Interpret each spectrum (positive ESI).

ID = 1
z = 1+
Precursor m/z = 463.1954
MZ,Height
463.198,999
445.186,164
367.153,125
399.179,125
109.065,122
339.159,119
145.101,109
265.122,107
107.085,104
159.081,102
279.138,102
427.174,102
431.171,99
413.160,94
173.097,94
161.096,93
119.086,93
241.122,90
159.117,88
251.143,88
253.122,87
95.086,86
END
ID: Tentative composition C24H31O9+. RT 409 s.
Peaks: 463.198: C24H31O9+ precursor; 445.186: C24H29O8+ (loss of H2O); 431.171: C23H27O8+ (loss of CH4O); 427.174: C24H27O7+ (loss of 2 H2O); 413.160: C23H25O7+ (loss of CH6O2); 367.153: C22H23O5+ (loss of C2H8O4); 339.159: C21H23O4+ (loss of C3H8O5); 279.138: C19H19O2+ (loss of C5H12O7); 265.122: C18H17O2+ (loss of C6H14O7); 253.122: C17H17O2+; 251.143: C18H19O+; 241.122: C16H17O2+; 173.097: C12H13O+; 161.096: C11H13O+; 159.117: C12H15+; 159.081: C11H11O+; 145.101: C11H13+; 119.086: C9H11+; 109.065: C7H9O+; 107.085: C8H11+; 95.086: C7H11+

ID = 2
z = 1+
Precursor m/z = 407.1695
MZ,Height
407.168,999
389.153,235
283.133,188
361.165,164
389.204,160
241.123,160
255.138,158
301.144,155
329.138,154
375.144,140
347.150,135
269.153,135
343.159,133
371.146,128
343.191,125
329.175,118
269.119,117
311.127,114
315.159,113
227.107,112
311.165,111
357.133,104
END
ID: Tentative composition C21H27O8+. RT 411 s.
Peaks: 407.168: C21H27O8+ precursor; 375.144: C20H23O7+ (loss of CH4O); 361.165: C20H25O6+ (loss of CH2O2); 357.133: C20H21O6+ (loss of CH6O2); 347.150: C19H23O6+ (loss of C2H4O2); 329.175: C20H25O4+ (loss of CH2O4); 329.138: C19H21O5+ (loss of C2H6O3); 315.159: C19H23O4+ (loss of C2H4O4); 311.165: C20H23O3+ (loss of CH4O5); 311.127: C19H19O4+ (loss of C2H8O4); 301.144: C18H21O4+ (loss of C3H6O4); 283.133: C18H19O3+ (loss of C3H8O5); 269.153: C18H21O2+ (loss of C3H6O6); 255.138: C17H19O2+ (loss of C4H8O6); 241.123: C16H17O2+ (loss of C5H10O6); 227.107: C15H15O2+ (loss of C6H12O6)

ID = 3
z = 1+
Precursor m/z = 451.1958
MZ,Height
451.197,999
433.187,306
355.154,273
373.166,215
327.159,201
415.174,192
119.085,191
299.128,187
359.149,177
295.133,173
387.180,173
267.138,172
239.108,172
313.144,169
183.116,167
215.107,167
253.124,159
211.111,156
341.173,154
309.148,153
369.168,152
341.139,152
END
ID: Composition C23H31O9+; not identified further. RT 411 s.
Peaks: 451.197: C23H31O9+ precursor; 387.180: C22H27O6+ (loss of CH2O2 + H2O); 359.149: C20H23O6+ (loss of C3H8O3); 355.154: C21H23O5+ (loss of C2H8O4); 327.159: C20H23O4+ (loss of C3H8O5); 313.144: C19H21O4+ (loss of C4H10O5); 309.148: C20H21O3+ (loss of C3H10O6); 299.128: C18H19O4+ (loss of C5H12O5); 267.138: C18H19O2+ (loss of C5H12O7); 215.107: C14H15O2+; 211.111: C15H15O+; 183.116: C14H15+; 119.085: C9H11+

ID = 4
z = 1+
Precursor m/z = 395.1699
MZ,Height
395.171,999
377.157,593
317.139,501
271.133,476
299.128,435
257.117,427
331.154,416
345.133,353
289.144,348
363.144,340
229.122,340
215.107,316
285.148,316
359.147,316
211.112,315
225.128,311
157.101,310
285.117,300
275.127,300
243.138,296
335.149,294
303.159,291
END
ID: Ion C20H27O8+, likely [M+H]+ of C20H26O8; structure open. RT 413 s.
Peaks: 395.171: C20H27O8+ precursor; 363.144: C19H23O7+ (loss of CH4O); 345.133: C19H21O6+ (loss of CH6O2); 335.149: C18H23O6+ (loss of C2H4O2); 331.154: C19H23O5+ (loss of CH2O2 + H2O); 317.139: C18H21O5+ (loss of C2H6O3); 303.159: C18H23O4+ (loss of C2H4O4); 299.128: C18H19O4+ (loss of C2H8O4); 289.144: C17H21O4+ (loss of C3H6O4); 285.148: C18H21O3+ (loss of C2H6O5); 275.127: C16H19O4+ (loss of C4H8O4); 271.133: C17H19O3+ (loss of C3H8O5); 257.117: C16H17O3+ (loss of C4H10O5); 243.138: C16H19O2+ (loss of C4H8O6); 229.122: C15H17O2+ (loss of C5H10O6); 225.128: C16H17O+ (loss of C4H10O7); 215.107: C14H15O2+ (loss of C6H12O6); 211.112: C15H15O+ (loss of C5H12O7); 157.101: C12H13+

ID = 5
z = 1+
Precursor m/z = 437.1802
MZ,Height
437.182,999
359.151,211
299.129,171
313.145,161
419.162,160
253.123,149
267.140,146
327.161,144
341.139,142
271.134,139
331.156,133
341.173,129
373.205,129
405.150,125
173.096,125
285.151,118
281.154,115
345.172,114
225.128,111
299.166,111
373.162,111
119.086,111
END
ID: Ion C22H29O9+, likely [M+H]+ of C22H28O9; structure open. RT 415 s.

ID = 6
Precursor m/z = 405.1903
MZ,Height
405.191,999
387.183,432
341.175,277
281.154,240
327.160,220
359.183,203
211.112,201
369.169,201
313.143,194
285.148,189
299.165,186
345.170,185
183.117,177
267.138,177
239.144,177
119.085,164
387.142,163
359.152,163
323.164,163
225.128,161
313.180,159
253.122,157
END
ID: Ion C22H29O7+, likely [M+H]+ of C22H28O7; structure open. RT 416 s.
Peaks: 405.191: C22H29O7+ precursor; 369.169: C22H25O5+ (loss of 2 H2O); 345.170: C20H25O5+ (loss of C2H4O2); 341.175: C21H25O4+ (loss of CH2O2 + H2O); 327.160: C20H23O4+ (loss of C2H6O3); 323.164: C21H23O3+ (loss of CH6O4); 313.180: C20H25O3+ (loss of C2H4O4); 313.143: C19H21O4+ (loss of C3H8O3); 299.165: C19H23O3+ (loss of C3H6O4); 285.148: C18H21O3+ (loss of C4H8O4); 281.154: C19H21O2+ (loss of C3H8O5); 267.138: C18H19O2+ (loss of C4H10O5); 253.122: C17H17O2+ (loss of C5H12O5); 239.144: C17H19O+ (loss of C5H10O6); 225.128: C16H17O+ (loss of C6H12O6); 211.112: C15H15O+ (loss of C7H14O6); 183.117: C14H15+; 119.085: C9H11+

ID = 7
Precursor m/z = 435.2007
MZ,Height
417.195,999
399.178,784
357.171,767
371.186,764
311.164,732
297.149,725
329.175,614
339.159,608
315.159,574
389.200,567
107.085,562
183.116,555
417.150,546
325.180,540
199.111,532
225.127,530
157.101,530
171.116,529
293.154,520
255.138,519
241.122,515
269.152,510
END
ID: Tentative composition C23H31O8+. Likely class: Prenol lipids. RT 416 s.
Peaks: 339.159: C21H23O4+ (loss of C2H8O4); 329.175: C20H25O4+ (loss of C3H6O4); 325.180: C21H25O3+ (loss of C2H6O5); 315.159: C19H23O4+ (loss of C4H8O4); 311.164: C20H23O3+ (loss of C3H8O5); 297.149: C19H21O3+ (loss of C4H10O5); 293.154: C20H21O2+ (loss of C3H10O6); 255.138: C17H19O2+ (loss of C6H12O6); 241.122: C16H17O2+ (loss of C7H14O6); 225.127: C16H17O+; 199.111: C14H15O+; 183.116: C14H15+; 171.116: C13H15+; 157.101: C12H13+; 107.085: C8H11+

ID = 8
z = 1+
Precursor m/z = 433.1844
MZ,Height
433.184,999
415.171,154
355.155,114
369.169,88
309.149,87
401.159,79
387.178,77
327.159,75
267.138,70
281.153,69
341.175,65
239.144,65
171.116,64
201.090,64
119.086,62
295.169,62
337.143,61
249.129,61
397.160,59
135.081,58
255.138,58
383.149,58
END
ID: Ion C23H29O8+, likely [M+H]+ of C23H28O8; structure open. A better scan would help confirm this. RT 417 s.
Peaks: 433.184: C23H29O8+ precursor; 401.159: C22H25O7+ (loss of CH4O); 383.149: C22H23O6+ (loss of CH6O2); 369.169: C22H25O5+ (loss of CH2O2 + H2O); 355.155: C21H23O5+ (loss of C2H6O3); 341.175: C21H25O4+ (loss of C2H4O4); 337.143: C21H21O4+ (loss of C2H8O4); 327.159: C20H23O4+ (loss of C3H6O4); 309.149: C20H21O3+ (loss of C3H8O5); 295.169: C20H23O2+ (loss of C3H6O6); 281.153: C19H21O2+ (loss of C4H8O6); 267.138: C18H19O2+ (loss of C5H10O6); 255.138: C17H19O2+ (loss of C6H10O6); 171.116: C13H15+; 135.081: C9H11O+; 119.086: C9H11+
Candidates for C23H28O8 [M+H]+, with the chance of each: Salvinorin A, COC(=O)C1CC(OC(C)=O)C(=O)C2C1(C)CCC1C(=O)OC(c3ccoc3)CC12C: 0.23; COCC1OC(=O)C2COC3C(=O)C4=C(C(OC(C)=O)CC5(C)C(=O)CCC45)C1(C)C23: 0.07; C=C1C(=O)OC(COC)C2(C)C1=C(O)C(=O)C1C3CCC(=O)C3(C)CC(OC(C)=O)C12: 0.04; COC(=O)C1=CCC23CCC(C(C)(C=CC=C(C)C(=O)O)OC2=O)C3(C(=O)OC)CC1: 0.04; none of these: 0.62

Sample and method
Source given for the study: environmental samples
Mass spectrometer: Q Exactive
Method: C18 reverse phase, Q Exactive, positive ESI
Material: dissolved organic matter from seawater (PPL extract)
Extract: solid phase extraction (PPL), methanol
Dataset: Lab ETNP 2017 and 2018
